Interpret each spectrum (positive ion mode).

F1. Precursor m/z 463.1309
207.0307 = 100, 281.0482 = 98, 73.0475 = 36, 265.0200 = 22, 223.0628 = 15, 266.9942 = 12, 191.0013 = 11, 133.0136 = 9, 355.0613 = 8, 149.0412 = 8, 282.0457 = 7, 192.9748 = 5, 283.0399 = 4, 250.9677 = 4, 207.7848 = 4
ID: Reads as siloxane background ion. Estimated probability 0.95. It comes off at 27.9 min.

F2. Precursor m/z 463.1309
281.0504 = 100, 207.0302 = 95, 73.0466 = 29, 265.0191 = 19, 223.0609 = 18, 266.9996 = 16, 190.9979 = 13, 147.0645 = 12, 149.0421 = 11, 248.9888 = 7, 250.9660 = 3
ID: Reads as siloxane background ion. Estimated probability 0.95. It comes off at 27.9 min.

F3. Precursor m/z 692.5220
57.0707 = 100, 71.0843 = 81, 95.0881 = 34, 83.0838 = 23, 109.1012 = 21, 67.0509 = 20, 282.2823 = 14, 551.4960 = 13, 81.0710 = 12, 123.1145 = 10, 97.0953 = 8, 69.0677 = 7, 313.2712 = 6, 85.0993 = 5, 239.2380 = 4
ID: Ion formula probably C37H75NO8P+. The call may need more than this one scan. It comes off at 28.0 min.

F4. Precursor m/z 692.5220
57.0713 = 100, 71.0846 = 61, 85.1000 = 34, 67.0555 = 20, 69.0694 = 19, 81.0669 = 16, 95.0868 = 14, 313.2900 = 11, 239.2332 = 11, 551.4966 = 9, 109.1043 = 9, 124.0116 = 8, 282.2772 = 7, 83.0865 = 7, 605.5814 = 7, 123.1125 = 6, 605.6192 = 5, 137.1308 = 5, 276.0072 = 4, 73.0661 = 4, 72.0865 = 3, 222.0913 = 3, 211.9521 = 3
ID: By mass alone: 71.0846 C5H11+, 69.0694 C5H9+. It comes off at 28.0 min.

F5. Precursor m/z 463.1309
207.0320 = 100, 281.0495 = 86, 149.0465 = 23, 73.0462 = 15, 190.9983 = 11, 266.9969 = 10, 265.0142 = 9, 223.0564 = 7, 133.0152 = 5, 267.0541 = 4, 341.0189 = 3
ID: Reads as siloxane background ion. Estimated probability 0.95. It comes off at 28.1 min.

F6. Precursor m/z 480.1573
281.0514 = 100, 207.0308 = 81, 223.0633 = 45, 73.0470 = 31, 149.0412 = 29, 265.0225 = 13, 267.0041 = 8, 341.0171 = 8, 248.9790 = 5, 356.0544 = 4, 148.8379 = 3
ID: Reads as siloxane background ion. Estimated probability 0.95. It comes off at 28.1 min.

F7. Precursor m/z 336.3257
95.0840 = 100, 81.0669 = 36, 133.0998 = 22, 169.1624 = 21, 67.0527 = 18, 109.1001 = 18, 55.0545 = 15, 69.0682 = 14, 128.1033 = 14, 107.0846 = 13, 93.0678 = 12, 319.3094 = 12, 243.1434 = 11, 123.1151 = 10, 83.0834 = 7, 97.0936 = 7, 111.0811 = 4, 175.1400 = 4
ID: Ion formula C22H42NO+; adduct and structure open. A better scan would help confirm this. Much of the strong signal is not assigned to this ion. It comes off at 28.1 min.

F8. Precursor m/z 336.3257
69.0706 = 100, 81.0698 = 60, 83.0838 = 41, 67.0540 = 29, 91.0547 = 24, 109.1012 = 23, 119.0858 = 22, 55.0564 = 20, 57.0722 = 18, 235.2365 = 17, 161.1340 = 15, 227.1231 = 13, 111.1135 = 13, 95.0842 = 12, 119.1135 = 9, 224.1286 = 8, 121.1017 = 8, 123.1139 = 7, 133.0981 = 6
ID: Ion formula C22H42NO+; adduct and structure open. A better scan would help confirm this. Estimated probability 0.94. It comes off at 28.2 min.
Annotated peaks: 67.0540 C5H7+; 69.0706 C5H9+; 81.0698 C6H9+; 91.0547 C7H7+; 95.0842 C7H11+; 109.1012 C8H13+; 119.0858 C9H11+

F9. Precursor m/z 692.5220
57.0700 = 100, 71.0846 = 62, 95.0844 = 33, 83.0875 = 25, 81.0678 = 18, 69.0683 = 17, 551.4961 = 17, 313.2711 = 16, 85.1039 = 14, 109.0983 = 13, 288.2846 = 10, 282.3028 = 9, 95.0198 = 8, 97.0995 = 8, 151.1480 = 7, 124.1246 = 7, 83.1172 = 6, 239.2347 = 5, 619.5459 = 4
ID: By mass alone: 151.1480 C11H19+, 71.0846 C5H11+, 57.0700 C4H9+. It comes off at 28.2 min.

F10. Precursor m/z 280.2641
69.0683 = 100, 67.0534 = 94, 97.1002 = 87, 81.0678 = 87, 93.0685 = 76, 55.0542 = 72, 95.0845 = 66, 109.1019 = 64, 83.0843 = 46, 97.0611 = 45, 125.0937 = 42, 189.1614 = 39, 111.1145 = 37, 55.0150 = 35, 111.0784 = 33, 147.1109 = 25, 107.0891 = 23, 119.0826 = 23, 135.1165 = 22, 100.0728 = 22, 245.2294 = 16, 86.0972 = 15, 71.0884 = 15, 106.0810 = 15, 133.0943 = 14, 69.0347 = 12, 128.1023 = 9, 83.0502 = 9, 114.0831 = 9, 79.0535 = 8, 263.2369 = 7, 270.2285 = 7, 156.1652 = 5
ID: Ion formula C18H34NO+; adduct and structure open. A better scan would help confirm this. It comes off at 28.2 min.

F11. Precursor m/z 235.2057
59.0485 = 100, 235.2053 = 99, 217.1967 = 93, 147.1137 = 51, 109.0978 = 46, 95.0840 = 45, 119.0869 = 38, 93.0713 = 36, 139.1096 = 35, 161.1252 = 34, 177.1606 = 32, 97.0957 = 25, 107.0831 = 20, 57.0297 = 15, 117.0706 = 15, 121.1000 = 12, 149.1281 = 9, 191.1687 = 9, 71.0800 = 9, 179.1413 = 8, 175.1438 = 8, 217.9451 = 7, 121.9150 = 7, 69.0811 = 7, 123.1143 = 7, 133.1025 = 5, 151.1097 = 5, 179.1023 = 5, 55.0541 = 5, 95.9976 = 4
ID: Ion formula C16H27O+; adduct and structure open. It comes off at 28.2 min.

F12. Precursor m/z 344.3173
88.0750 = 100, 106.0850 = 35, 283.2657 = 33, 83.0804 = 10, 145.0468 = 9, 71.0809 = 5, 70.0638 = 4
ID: Ion formula probably C20H42NO3+. A better scan would help confirm this. Estimated probability 0.76. It comes off at 28.2 min.
Annotated peaks: 88.0750 C4H10NO+; 106.0850 C4H12NO2+
Chance of each structure for C20H41NO3 [M+H]+: 0.34 N,N-bis(2-hydroxyethyl)hexadecanamide, CCCCCCCCCCCCCCCC(=O)N(CCO)CCO; 0.66 other

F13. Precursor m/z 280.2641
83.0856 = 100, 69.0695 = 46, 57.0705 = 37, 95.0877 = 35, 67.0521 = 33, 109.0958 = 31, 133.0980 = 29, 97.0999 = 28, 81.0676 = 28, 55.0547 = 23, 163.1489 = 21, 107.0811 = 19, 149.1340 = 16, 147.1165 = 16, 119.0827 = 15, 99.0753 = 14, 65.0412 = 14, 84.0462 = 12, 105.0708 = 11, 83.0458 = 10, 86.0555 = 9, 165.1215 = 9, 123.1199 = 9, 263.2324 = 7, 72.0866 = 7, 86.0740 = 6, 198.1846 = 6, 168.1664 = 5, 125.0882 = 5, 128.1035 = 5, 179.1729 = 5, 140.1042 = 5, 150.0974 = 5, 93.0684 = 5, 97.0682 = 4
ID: Ion formula C18H34NO+; adduct and structure open. A better scan would help confirm this. It comes off at 28.3 min.

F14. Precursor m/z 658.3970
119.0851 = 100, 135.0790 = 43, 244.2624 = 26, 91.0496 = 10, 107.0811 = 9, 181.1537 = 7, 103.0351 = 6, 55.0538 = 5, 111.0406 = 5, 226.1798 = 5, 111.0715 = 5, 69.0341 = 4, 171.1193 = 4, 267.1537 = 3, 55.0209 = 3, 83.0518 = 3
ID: By mass alone: 119.0851 C9H11+, 107.0811 C3H11N2O2+, 55.0538 C4H7+. It comes off at 28.3 min.

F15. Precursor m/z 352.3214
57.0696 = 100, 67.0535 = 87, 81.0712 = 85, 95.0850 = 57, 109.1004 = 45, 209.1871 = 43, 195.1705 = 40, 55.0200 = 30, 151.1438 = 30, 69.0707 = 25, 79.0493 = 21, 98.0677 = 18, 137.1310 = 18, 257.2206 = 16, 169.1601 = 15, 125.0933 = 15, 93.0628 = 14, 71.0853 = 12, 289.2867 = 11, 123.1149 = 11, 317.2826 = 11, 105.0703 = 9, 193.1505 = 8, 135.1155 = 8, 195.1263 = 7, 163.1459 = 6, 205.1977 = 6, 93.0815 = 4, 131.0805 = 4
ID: Ion formula C22H42NO2+; adduct and structure open. It comes off at 28.3 min.

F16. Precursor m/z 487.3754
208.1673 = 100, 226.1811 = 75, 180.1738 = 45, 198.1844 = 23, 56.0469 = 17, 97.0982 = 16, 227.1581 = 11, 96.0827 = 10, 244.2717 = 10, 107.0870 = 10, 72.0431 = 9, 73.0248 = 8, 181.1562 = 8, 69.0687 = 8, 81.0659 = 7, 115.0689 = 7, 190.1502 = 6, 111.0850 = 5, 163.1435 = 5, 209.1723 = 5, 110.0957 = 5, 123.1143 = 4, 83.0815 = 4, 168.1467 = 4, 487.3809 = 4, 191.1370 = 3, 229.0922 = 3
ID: Ion formula probably C26H51N2O6+. A better scan would help confirm this. It comes off at 28.3 min.

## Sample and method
Species: Vibrio cholerae
Mass spectrometer: 6530A Q-TOF LC/MS
This injection: medium: Lysogeny Broth; strain: O1 El Tor A1552 smooth variant
Project: Vibrio cholerae in planktonic and biofilm growth modes exposed to Ag nanoparticles
